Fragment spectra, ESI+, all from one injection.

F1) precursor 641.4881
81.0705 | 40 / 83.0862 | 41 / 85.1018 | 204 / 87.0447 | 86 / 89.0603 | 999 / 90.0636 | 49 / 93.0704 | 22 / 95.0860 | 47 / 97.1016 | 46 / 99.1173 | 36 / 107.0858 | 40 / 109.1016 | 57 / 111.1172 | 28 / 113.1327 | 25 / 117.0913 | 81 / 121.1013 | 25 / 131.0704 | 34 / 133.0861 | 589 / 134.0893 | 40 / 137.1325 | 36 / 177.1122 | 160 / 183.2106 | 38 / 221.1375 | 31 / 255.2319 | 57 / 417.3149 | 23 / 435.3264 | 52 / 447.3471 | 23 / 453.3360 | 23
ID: Low-mass fragments fit 133.0861 C6H13O3+, 117.0913 C6H13O2+, 109.1016 C8H13+, 89.0603 C4H9O2+, 87.0447 C4H7O2+, 85.1018 C6H13+. Possible markers: 133.0861 (polyethylene glycol unit), 89.0603 (polyethylene glycol unit). Retention 336 s.

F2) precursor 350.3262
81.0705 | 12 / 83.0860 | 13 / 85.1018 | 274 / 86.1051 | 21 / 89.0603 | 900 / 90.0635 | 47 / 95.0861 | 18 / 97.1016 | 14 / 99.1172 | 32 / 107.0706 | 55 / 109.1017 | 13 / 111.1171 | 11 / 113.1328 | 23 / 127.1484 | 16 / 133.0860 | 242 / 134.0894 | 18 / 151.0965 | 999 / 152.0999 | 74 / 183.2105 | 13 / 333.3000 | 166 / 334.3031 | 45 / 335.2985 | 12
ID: [M+NH4]+ of C19H40O4; a weak lead is 2-[2-(2-tridecoxyethoxy)ethoxy]ethanol, CCCCCCCCCCCCCOCCOCCOCCO or something close to it. Confidence 0.56. Retention 337 s.
Annotated peaks: m/z 333.3000 C19H41O4+ loss of NH3; m/z 151.0965 C6H15O4+; m/z 107.0706 C4H11O3+; m/z 85.1018 C6H13+
Candidates for C19H40O4 [M+NH4]+, with the chance of each: 2-[2-(2-tridecoxyethoxy)ethoxy]ethanol, CCCCCCCCCCCCCOCCOCCOCCO: 56%; 2-[2-[2-(11-methyldodecoxy)ethoxy]ethoxy]ethanol, CC(C)CCCCCCCCCCOCCOCCOCCO: 7%; none of these: 37%

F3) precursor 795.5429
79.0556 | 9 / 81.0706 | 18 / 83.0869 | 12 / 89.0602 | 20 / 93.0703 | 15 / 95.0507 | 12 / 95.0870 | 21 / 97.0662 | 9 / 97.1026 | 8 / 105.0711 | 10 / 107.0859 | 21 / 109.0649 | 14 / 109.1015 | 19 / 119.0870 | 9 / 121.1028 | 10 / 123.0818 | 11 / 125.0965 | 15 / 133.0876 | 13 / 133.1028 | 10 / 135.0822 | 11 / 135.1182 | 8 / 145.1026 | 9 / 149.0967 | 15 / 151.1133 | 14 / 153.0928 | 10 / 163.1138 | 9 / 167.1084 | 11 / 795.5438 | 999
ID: Ion formula probably C39H80NaO14+. This ion alone may not settle the call. Retention 336 s.

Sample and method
Listed for the study as a whole: Homo sapiens, environmental samples
Mass spectrometer: Orbitrap (Q-Exactive)
Study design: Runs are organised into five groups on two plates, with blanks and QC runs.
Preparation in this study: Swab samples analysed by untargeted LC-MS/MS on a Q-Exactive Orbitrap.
Material: swab
Repository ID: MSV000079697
